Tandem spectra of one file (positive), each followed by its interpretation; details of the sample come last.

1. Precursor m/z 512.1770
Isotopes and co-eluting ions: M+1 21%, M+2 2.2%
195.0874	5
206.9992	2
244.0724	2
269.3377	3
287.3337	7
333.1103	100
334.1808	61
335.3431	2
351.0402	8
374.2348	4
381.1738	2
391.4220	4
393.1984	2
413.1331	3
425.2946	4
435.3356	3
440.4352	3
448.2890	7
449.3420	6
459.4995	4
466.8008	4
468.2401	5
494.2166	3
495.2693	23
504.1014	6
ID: No confident match or formula. Retention time: 2529 s. Energy setting: 35.

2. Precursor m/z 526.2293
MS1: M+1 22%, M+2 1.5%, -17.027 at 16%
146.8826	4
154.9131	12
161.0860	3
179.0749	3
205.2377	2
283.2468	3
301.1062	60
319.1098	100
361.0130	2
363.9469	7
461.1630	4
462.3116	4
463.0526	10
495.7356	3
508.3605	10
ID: Unassigned. Retention time: 2482 s. Energy setting: 35.

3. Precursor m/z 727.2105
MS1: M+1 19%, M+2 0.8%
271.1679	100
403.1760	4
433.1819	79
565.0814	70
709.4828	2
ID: Ranked ion formulas (unconfirmed): C36H36N2NaO13+ 0.29. Retention time: 2510 s. Energy setting: 35.

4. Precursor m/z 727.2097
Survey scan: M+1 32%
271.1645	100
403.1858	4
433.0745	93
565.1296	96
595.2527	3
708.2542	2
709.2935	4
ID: Ranked ion formulas (unconfirmed): C36H36N2NaO13+ 0.25. Retention time: 2538 s. Energy setting: 35.

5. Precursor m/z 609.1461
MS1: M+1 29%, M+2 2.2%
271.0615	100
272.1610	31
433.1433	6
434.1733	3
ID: Ion formula probably C27H29O16+. A better scan would help confirm this. Retention time: 2513 s. Energy setting: 35.

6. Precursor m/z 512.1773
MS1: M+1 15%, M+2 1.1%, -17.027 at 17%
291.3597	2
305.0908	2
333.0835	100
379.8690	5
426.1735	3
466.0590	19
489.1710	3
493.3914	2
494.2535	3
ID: Ranked ion formulas (unconfirmed): C23H30NO12+ 0.31. Retention time: 2523 s. Energy setting: 35.

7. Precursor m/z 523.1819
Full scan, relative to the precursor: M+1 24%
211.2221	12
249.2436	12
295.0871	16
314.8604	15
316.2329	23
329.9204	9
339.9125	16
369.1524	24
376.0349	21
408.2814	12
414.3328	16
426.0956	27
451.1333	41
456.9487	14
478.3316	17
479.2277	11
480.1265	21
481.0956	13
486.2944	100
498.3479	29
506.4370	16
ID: Ion formula probably C25H31O12+. A better scan would help confirm this. Some main peaks are unassigned, so the spectrum may be mixed. Retention time: 2542 s. Energy setting: 35.

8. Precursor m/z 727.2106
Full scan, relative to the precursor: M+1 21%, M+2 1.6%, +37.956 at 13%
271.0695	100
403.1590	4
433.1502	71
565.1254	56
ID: Ranked ion formulas (unconfirmed): C36H36N2NaO13+ 0.33. Retention time: 2508 s. Energy setting: 35.

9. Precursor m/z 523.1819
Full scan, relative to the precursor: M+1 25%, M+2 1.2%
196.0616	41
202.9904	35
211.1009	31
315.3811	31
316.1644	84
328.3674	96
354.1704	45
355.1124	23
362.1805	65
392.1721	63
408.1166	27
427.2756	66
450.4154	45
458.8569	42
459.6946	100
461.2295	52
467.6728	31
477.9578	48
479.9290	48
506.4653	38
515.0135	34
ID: Ion formula probably C25H31O12+. A better scan would help confirm this. Some main peaks are unassigned, so the spectrum may be mixed. Retention time: 2544 s. Energy setting: 35.

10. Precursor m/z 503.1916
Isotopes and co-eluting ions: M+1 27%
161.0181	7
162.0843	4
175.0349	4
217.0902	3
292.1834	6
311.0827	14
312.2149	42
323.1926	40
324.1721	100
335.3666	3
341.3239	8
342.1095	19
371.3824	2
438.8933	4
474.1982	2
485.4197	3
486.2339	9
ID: Ranked ion formulas (unconfirmed): C25H29F2N4O3S+ 0.30. Retention time: 2548 s. Energy setting: 35.

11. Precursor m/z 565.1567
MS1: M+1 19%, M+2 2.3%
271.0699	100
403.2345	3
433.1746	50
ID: The ion is C26H29O14+. A better scan would help confirm this. Some main peaks are unassigned, so the spectrum may be mixed. Retention time: 2544 s. Energy setting: 35.

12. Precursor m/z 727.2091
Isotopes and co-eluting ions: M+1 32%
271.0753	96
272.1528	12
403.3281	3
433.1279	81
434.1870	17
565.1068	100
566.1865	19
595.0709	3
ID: Ranked ion formulas (unconfirmed): C24H45N2O19P2+ 0.12. Retention time: 2541 s. Energy setting: 35.

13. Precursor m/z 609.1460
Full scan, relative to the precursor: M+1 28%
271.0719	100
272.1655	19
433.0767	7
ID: Ion formula probably C27H29O16+. A better scan would help confirm this. Some main peaks are unassigned, so the spectrum may be mixed. Retention time: 2517 s. Energy setting: 35.

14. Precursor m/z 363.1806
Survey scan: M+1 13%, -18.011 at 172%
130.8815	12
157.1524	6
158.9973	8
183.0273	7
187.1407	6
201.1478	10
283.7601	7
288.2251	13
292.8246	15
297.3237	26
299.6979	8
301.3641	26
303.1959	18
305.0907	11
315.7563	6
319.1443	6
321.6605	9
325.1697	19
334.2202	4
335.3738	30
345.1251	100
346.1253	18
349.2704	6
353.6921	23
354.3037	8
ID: Ion formula probably C20H27O6+. A better scan would help confirm this. Some main peaks are unassigned, so the spectrum may be mixed. Retention time: 2473 s. Energy setting: 35.

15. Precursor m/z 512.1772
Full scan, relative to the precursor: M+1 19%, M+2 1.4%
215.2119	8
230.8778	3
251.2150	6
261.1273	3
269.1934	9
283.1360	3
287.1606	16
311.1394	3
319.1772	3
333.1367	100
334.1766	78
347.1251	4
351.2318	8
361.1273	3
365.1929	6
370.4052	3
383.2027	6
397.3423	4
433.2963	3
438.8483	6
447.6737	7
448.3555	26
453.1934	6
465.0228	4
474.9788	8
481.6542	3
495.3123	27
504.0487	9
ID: Not annotated. Retention time: 2532 s. Energy setting: 35.

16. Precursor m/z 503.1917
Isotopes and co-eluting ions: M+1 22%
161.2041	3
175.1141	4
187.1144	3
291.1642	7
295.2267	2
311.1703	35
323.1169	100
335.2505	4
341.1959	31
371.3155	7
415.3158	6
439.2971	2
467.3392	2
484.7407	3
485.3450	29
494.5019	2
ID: Ranked ion formulas (unconfirmed): C25H29F2N4O3S+ 0.29. Retention time: 2546 s. Energy setting: 35.

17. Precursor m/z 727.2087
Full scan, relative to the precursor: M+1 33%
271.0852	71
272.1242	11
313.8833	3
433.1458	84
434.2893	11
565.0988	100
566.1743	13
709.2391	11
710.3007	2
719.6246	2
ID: Ranked ion formulas (unconfirmed): C24H43N2O21S+ 0.09. Retention time: 2543 s. Energy setting: 35.

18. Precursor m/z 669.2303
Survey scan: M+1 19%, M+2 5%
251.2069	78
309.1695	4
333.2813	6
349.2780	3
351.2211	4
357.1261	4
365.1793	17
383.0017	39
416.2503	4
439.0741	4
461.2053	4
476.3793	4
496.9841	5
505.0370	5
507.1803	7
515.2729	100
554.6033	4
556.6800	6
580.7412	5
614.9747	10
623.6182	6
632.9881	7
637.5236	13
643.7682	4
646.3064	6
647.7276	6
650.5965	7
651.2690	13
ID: Ranked ion formulas (unconfirmed): C25H41N4O15S+ 0.50. If C25H41N4O15S+: main product ions: 515.2729 C23H39N4O9+, 383.0017 C10H11N2O12S+, 309.1695 C17H25O5+, 251.2069 C10H27N4O3+. Retention time: 2523 s. Energy setting: 35.

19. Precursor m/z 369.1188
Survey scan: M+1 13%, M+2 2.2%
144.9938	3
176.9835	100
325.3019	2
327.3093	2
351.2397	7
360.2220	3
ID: Ranked ion formulas (unconfirmed): C12H28NaO7P2+ 0.28. Retention time: 2520 s. Energy setting: 35.

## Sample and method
Listed for the study as a whole: Petroselinum crispum, blank sample
Instrument: LTQ-FT (Thermo Fisher Scientific)
This injection: tissue: root; cultivar: Paramount; treatment: cultivation shelf grown, 15N labeled
Data set: LC-MS analysis of parsley
Accession: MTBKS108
